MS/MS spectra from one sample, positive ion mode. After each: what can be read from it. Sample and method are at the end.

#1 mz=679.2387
105.034 (96, C7H5O+), 107.081 (96, C3H11N2O2+), 147.081 (72), 151.091 (66), 153.021 (66), 163.070 (63), 164.079 (63), 197.047 (69), 201.145 (63), 233.061 (77), 261.147 (72), 319.192 (399), 320.203 (91), 333.169 (135), 335.214 (140), 337.102 (617), 337.202 (493), 338.106 (146), 339.105 (63), 340.178 (74), 352.156 (66), 352.188 (63), 355.216 (102), 362.146 (66), 365.135 (999), 366.138 (146), 367.139 (140), 372.234 (69), 419.276 (63), 475.334 (63), 486.662 (74), 504.708 (77), 661.066 (77), 661.422 (69), 676.321 (85), 677.323 (116)
Tentative composition C35H35N8O5S+. This scan alone may not settle the call. Observed at 362 s.
Ranked candidates for C35H34N8O5S [M+H]+: [C-]#[N+]C(=Cc1cc2c(s1)-c1ccc(N(C)CCOC(=O)NCc3ccc(COc4nc(N)nc5nc[nH]c45)cc3)cc1C2(C)C)C(=O)OC 0.18; COC(=O)C(C#N)=Cc1cc2c(s1)-c1ccc(N(C)CCOC(=O)NCc3ccc(COc4nc(N)nc5nc[nH]c45)cc3)cc1C2(C)C 0.09; something else 0.73

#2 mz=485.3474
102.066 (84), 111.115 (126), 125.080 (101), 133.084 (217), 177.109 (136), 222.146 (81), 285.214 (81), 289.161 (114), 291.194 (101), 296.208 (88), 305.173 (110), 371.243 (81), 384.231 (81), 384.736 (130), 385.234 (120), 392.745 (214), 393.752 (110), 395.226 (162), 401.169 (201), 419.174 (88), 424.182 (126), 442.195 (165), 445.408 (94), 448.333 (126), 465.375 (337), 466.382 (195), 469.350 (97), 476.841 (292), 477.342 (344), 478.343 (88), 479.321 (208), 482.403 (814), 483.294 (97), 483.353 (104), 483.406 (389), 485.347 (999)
Tentative composition C27H49O7+. This ion alone may not settle the call. Much of the strong signal is not assigned to this ion. Observed at 391 s.

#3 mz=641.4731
113.133 (72, C8H17+), 131.068 (56, C6H11O3+), 133.085 (329, C6H13O3+), 137.133 (118, C10H17+), 161.117 (66, C8H17O3+), 177.112 (357, C8H17O4+), 183.209 (172, C13H27+), 221.137 (357, C10H21O5+), 222.144 (76), 223.154 (60, C10H23O5+), 227.236 (154, C15H31O+), 265.163 (287, C12H25O6+), 267.172 (62, C19H23O+), 271.263 (277, C17H35O2+), 272.265 (84), 295.235 (60), 309.190 (229, C14H29O7+), 310.191 (70), 315.291 (251), 325.197 (774), 326.198 (162), 327.197 (62), 337.104 (999), 338.107 (273), 340.226 (92), 341.173 (325), 353.219 (62, C16H33O8+), 359.313 (88, C21H43O4+), 397.245 (68, C18H37O9+), 459.278 (479, C20H43O11+), 460.284 (76), 466.391 (60), 597.461 (76, C31H65O10+ (loss of C2H4O)), 623.418 (92), 638.432 (102), 639.414 (60)
Ion C33H69O11+, likely [M+H]+ of C33H68O11; structure open. Observed at 403 s.
Ranked candidates for C33H68O11 [M+H]+: C13-Alcohol-10-ethoxylate, CCCCCCCCCCCCCOCCOCCOCCOCCOCCOCCOCCOCCOCCOCCO 0.23; CC(C)CCCCCCCCCCOCCOCCOCCOCCOCCOCCOCCOCCOCCOCCO 0.07; something else 0.70

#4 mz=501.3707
97.061 (26), 105.035 (25), 109.094 (24), 117.068 (28), 125.095 (71, C8H13O+), 153.088 (29), 171.101 (29), 189.110 (46, C9H17O4+), 191.037 (25), 209.115 (25), 211.127 (37), 227.127 (350, C12H19O4+), 228.129 (74), 233.085 (24), 245.138 (313, C12H21O5+), 246.143 (138), 247.135 (26), 275.137 (28), 295.195 (29), 313.272 (291, C19H37O3+), 313.848 (24), 314.279 (72), 321.311 (25), 331.290 (42), 365.137 (24), 371.337 (24), 383.227 (30), 411.356 (29), 413.252 (28), 479.290 (25), 482.365 (28), 483.366 (999, C28H51O6+ (loss of H2O)), 484.369 (289), 484.922 (24), 499.322 (48), 499.393 (34)
Tentative composition C28H53O7+. Observed at 470 s.

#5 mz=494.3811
99.044 (159, C5H7O2+), 101.061 (62, C5H9O2+), 105.033 (219, C7H5O+), 105.069 (149, C8H9+), 105.911 (57), 106.036 (80), 107.963 (52), 109.067 (52), 115.050 (50), 117.067 (52, C9H9+), 119.086 (102, C9H11+), 121.101 (55, C9H13+), 133.101 (119, C10H13+), 142.078 (52), 147.116 (72, C11H15+), 151.074 (52, C9H11O2+), 154.100 (55), 157.100 (92, C12H13+), 163.075 (999, C10H11O2+), 164.077 (166), 171.097 (52), 175.111 (204, C12H15O+), 176.111 (52), 193.120 (738, C12H17O2+), 194.125 (159), 213.223 (62), 219.216 (62), 243.932 (57), 297.277 (987, C19H37O2+), 298.279 (249), 337.107 (67), 356.331 (55, C25H42N+), 442.801 (52), 449.387 (97), 479.525 (52), 491.454 (72)
Ion C29H52NO5+, likely [M+NH4]+ of C29H48O5; structure open. This scan alone may not settle the call. Observed at 561 s.
Ranked candidates for C29H48O5 [M+NH4]+: CCCCCCCCCCCCCCCC(=O)OCC(C)OCC(C)OC(=O)c1ccccc1 (in silico) 0.13; something else 0.87

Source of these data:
Sample origin: Homo sapiens
Instrument: maXis
Material: skin swab
Project: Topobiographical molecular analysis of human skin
